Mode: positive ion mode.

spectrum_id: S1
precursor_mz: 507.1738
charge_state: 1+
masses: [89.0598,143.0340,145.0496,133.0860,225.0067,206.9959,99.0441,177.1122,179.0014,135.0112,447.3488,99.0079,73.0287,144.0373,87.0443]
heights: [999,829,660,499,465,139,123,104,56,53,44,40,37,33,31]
ion: ["C4H9O2+","C6H7O4+","C6H9O4+",null,"C6H9O7S+","C6H7O6S+","C5H7O2+",null,"C5H7O5S+","C4H7O3S+",null,"C4H3O3+",null,null,null]
Likely formula C18H34O14S ([M+H]+, ion C18H35O14S+). Confidence 0.71. tR 2.2 min.
Ranked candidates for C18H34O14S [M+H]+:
O=C(O)CC(C(=O)OCCOCCOCCOCCOCCOCCOCCO)S(=O)(=O)O (in silico) (9%)
O=C(CC(C(=O)O)S(=O)(=O)O)OCCOCCOCCOCCOCCOCCOCCO (in silico) (5%)
other (86%)

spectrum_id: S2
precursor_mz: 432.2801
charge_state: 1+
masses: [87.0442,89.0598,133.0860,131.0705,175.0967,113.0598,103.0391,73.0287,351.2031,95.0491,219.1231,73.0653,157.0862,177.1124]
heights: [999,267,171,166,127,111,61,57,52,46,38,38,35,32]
ion: ["C4H7O2+","C4H9O2+",null,"C6H11O3+","C8H15O4+","C6H9O2+","C4H7O3+","C3H5O2+","C16H31O8+","C6H7O+",null,null,null,null]
[M+NH4]+ of C18H38O10, probably Nonaethylene glycol, OCCOCCOCCOCCOCCOCCOCCOCCOCCO. Confidence 0.78. tR 2.3 min.
Ranked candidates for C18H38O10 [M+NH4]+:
Nonaethylene glycol, OCCOCCOCCOCCOCCOCCOCCOCCOCCO (78%)
other (22%)

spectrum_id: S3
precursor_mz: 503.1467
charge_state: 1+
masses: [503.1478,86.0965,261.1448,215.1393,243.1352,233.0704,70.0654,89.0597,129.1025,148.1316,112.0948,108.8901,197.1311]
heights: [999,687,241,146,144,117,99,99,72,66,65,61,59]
By mass alone: 129.1025 C6H13N2O+, 89.0597 C4H9O2+, 86.0965 C5H12N+, 70.0654 C4H8N+. Ranked ion formulas (unconfirmed): C15H27N4O15+, score 0.12. tR 2.2 min.

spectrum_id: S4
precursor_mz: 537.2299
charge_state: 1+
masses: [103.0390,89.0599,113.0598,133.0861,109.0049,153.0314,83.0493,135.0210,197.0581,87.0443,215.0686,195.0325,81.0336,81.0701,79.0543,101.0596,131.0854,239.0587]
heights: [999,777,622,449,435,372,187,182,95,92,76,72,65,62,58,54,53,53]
By mass alone: 131.0854 C10H11+, 113.0598 C6H9O2+, 103.0390 C4H7O3+, 101.0596 C5H9O2+, 89.0599 C4H9O2+, 87.0443 C4H7O2+, 83.0493 C5H7O+, 81.0701 C6H9+, 81.0336 C5H5O+, 79.0543 C6H7+. Ranked ion formulas (unconfirmed): C25H38NaO11+, score 0.29. tR 2.3 min.

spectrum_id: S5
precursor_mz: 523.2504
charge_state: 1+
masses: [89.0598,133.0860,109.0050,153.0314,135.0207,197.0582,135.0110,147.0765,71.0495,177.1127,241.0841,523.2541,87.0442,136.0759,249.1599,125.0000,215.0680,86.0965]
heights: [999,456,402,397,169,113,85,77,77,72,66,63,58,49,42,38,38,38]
ion: ["C4H9O2+",null,"C2H6O3P+","C4H10O4P+","C4H8O3P+","C6H14O5P+",null,null,"C4H7O+",null,"C8H18O6P+","C20H44O13P+ precursor","C4H7O2+",null,null,null,null,null]
Likely formula C20H43O13P ([M+H]+, ion C20H44O13P+). Confidence 0.71. tR 2.3 min.
Ranked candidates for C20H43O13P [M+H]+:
O=P(O)(O)CCOCCOCCOCCOCCOCCOCCOCCOCCOCCO (in silico) (22%)
other (78%)

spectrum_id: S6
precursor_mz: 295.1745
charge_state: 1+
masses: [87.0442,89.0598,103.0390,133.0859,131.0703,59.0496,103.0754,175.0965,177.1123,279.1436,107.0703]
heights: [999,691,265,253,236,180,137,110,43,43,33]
ion: ["C4H7O2+","C4H9O2+","C4H7O3+",null,"C6H11O3+","C3H7O+","C5H11O2+","C8H15O4+",null,"C12H23O7+",null]
Likely formula C13H26O7 ([M+H]+, ion C13H27O7+). Confidence 0.73. tR 2.3 min.
Ranked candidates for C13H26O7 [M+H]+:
COCCOCCOCCOCCOCCC(=O)OC (18%)
other (82%)

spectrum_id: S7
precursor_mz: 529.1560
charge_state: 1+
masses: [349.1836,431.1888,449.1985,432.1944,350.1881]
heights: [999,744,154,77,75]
ion: ["C14H30NaO8+","C18H32NaO10+","C18H34NaO11+",null,null]
Best ion formula, uncertain: C18H34NaO14S+. This ion alone may not settle the call. Confidence 0.70. tR 2.2 min.

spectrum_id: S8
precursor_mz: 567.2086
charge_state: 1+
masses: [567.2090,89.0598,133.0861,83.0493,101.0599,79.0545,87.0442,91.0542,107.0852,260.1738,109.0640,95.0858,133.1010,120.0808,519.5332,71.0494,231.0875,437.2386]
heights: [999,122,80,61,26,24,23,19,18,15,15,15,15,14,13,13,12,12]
By mass alone: 120.0808 C8H10N+, 107.0852 C8H11+, 101.0599 C5H9O2+, 95.0858 C7H11+, 91.0542 C7H7+, 89.0598 C4H9O2+, 87.0442 C4H7O2+, 83.0493 C5H7O+, 79.0545 C6H7+, 71.0494 C4H7O+. tR 2.3 min.

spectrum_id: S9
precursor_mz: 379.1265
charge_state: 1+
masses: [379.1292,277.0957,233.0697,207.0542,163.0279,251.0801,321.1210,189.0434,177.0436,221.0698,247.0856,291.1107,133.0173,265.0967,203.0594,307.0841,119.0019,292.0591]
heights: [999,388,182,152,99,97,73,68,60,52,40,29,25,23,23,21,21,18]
Likely metal adduct ion. Confidence 0.53. tR 2.3 min.

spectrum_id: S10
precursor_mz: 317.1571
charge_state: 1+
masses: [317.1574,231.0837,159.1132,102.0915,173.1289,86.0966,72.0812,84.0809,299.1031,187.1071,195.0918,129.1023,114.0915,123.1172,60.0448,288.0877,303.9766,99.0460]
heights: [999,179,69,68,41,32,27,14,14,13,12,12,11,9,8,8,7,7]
By mass alone: 173.1289 C8H17N2O2+, 159.1132 C7H15N2O2+, 129.1023 C6H13N2O+, 114.0915 C6H12NO+, 102.0915 C5H12NO+, 86.0966 C5H12N+, 84.0809 C5H10N+, 72.0812 C4H10N+. tR 2.2 min.

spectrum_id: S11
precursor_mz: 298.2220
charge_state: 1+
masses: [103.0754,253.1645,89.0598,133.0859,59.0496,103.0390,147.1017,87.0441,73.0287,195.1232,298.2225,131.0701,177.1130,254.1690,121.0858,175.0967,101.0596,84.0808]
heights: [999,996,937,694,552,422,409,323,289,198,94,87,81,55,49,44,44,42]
ion: ["C5H11O2+","C11H25O6+","C4H9O2+",null,"C3H7O+","C4H7O3+","C7H15O3+","C4H7O2+","C3H5O2+","C8H19O5+","C13H32NO6+ precursor","C6H11O3+",null,null,"C5H13O3+",null,"C5H9O2+",null]
Best ion formula, uncertain: C13H32NO6+. Confidence 0.69. tR 2.1 min.
Ranked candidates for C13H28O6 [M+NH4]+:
1,1-diethoxy-2-[2-[2-(2-methoxyethoxy)ethoxy]ethoxy]ethane, CCOC(COCCOCCOCCOC)OCC (12%)
other (88%)

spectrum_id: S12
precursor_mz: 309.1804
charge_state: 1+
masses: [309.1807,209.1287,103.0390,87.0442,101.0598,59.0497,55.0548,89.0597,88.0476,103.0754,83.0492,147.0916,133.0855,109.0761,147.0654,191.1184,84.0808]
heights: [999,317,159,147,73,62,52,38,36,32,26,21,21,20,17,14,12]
ion: ["C16H25N2O4+ precursor","C11H17N2O2+","C4H7O3+","C4H7O2+","C5H9O2+","C3H7O+","C4H7+",null,null,"C5H11O2+","C5H7O+","C9H11N2+",null,"C6H9N2+","C6H11O4+","C11H15N2O+",null]
Likely formula C16H24N2O4 ([M+H]+, ion C16H25N2O4+). This scan alone may not settle the call. Confidence 0.74. tR 2.4 min.

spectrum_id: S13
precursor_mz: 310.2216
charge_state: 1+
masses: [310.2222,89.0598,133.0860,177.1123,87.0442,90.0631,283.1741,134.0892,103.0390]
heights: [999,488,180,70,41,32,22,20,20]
Ranked ion formulas (unconfirmed): C14H32NO6+, score 0.69. Assuming C14H32NO6+: peaks explained: 103.0390 C4H7O3+, 89.0598 C4H9O2+, 87.0442 C4H7O2+. tR 2.3 min.

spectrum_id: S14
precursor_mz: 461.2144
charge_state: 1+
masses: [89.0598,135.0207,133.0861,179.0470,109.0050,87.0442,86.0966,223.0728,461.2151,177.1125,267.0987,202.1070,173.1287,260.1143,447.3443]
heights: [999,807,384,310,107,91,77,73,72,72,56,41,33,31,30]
ion: ["C4H9O2+","C4H8O3P+",null,"C6H12O4P+","C2H6O3P+","C4H7O2+",null,"C8H16O5P+","C18H38O11P+ precursor",null,"C10H20O6P+",null,null,null,null]
Best ion formula, uncertain: C18H38O11P+. This ion alone may not settle the call. Confidence 0.79. tR 2.3 min.

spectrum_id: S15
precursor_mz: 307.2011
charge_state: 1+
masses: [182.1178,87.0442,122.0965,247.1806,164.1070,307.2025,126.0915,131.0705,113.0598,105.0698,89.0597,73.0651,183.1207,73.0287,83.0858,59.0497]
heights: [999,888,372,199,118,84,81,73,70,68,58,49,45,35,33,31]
ion: ["C10H16NO2+","C4H7O2+","C8H12N+","C15H23N2O+","C10H14NO+","C17H27N2O3+ precursor","C7H12NO+","C6H11O3+","C6H9O2+","C8H9+",null,"C4H9O+",null,null,null,null]
Likely formula C17H26N2O3 ([M+H]+, ion C17H27N2O3+). Confidence 0.73. tR 2.2 min.

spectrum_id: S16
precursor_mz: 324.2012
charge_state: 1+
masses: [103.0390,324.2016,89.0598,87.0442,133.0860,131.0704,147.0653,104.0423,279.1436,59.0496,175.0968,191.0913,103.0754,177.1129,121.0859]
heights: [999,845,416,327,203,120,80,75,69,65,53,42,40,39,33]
Ranked ion formulas (unconfirmed): C14H30NO7+, score 0.78. Assuming C14H30NO7+: fragments: 279.1436 C12H23O7+, 191.0913 C8H15O5+, 175.0968 C8H15O4+, 147.0653 C6H11O4+, 131.0704 C6H11O3+, 103.0390 C4H7O3+, 89.0598 C4H9O2+, 87.0442 C4H7O2+, 59.0496 C3H7O+. tR 2.3 min.

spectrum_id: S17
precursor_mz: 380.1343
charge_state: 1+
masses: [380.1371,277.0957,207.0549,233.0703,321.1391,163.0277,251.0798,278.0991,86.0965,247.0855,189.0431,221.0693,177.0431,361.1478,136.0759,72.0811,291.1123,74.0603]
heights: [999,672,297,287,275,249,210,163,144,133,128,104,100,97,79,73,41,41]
ion: ["C18H22NO8+ precursor","C14H15NO5+•",null,null,null,null,"C12H13NO5+•",null,null,null,"C10H7NO3+•","C11H11NO4+•","C9H7NO3+•",null,null,null,null,null]
Composition C18H22NO8+; not identified further. This scan alone may not settle the call. Confidence 0.95. tR 2.3 min.

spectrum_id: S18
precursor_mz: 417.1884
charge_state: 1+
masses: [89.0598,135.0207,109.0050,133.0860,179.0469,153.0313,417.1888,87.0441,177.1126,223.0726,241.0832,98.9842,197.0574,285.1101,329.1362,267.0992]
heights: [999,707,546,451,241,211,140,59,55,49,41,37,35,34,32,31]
By mass alone: 89.0598 C4H9O2+, 87.0441 C4H7O2+. Ranked ion formulas (unconfirmed): C21H30NaO7+, score 0.30. tR 2.1 min.

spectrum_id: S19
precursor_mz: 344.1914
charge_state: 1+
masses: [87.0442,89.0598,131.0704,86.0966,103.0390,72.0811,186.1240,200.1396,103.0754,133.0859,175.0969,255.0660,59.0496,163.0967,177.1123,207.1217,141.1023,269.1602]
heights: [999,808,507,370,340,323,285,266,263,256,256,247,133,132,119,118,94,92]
ion: ["C4H7O2+","C4H9O2+","C6H11O3+",null,"C4H7O3+",null,null,null,"C5H11O2+",null,"C8H15O4+",null,"C3H7O+","C7H15O4+",null,null,null,"C11H25O7+"]
Best ion formula, uncertain: C13H30NO9+. This scan alone may not settle the call. Confidence 0.82. tR 2.1 min.

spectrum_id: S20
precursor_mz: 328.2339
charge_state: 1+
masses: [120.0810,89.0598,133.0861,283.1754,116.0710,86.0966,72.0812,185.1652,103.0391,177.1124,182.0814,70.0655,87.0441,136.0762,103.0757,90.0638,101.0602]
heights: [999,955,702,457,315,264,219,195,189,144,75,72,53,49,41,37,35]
Losses from the precursor: C2H7N to 283.1754. By mass alone: 120.0810 C8H10N+, 116.0710 C5H10NO2+, 103.0391 C4H7O3+, 89.0598 C4H9O2+, 87.0441 C4H7O2+, 86.0966 C5H12N+, 72.0812 C4H10N+, 70.0655 C4H8N+. tR 2.1 min.

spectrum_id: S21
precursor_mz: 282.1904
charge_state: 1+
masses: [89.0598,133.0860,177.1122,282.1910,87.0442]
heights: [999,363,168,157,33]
ion: ["C4H9O2+",null,null,"C12H28NO6+ precursor",null]
[M+NH4]+ of C12H24O6, probably 18-Crown-6, C1COCCOCCOCCOCCOCCO1. Confidence 0.79. tR 2.3 min.
Ranked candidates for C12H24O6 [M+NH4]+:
18-Crown-6, C1COCCOCCOCCOCCOCCO1 (79%)
other (21%)

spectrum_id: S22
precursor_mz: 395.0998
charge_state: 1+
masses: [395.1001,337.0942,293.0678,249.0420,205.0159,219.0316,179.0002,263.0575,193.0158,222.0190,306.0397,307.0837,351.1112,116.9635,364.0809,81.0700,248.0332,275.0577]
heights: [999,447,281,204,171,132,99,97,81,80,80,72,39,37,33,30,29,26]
Losses from the precursor: C5H8O4 to 263.0575, C6H10O4 to 249.0420. By mass alone: 81.0700 C6H9+. Ranked ion formulas (unconfirmed): C18H20ClN2O6+, score 0.26. tR 2.3 min.

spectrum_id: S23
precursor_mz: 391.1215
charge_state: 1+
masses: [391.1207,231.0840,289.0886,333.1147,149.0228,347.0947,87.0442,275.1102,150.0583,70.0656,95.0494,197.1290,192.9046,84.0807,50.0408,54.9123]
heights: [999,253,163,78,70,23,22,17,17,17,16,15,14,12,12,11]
By mass alone: 95.0494 C6H7O+, 87.0442 C4H7O2+, 70.0656 C4H8N+. tR 2.1 min.

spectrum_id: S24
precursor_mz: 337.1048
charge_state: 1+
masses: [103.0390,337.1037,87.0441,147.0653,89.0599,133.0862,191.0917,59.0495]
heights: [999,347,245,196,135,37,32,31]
By mass alone: 147.0653 C6H11O4+, 103.0390 C4H7O3+, 89.0599 C4H9O2+, 87.0441 C4H7O2+. Ranked ion formulas (unconfirmed): C12H21N2O7S+, score 0.08. tR 2.2 min.

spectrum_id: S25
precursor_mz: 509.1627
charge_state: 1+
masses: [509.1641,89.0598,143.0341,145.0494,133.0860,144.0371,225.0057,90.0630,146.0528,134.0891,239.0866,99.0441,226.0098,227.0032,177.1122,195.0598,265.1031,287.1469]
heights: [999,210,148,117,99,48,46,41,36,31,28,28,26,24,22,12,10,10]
By mass alone: 143.0341 C6H7O4+, 99.0441 C5H7O2+, 89.0598 C4H9O2+. tR 2.2 min.

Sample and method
Organism or sample type: Homo sapiens
MS platform: Q Exactive
Extract: 100% water
Method: C18 RP-UHPLC Q Exactive positive
Material: feces
Swab type: S1
Title: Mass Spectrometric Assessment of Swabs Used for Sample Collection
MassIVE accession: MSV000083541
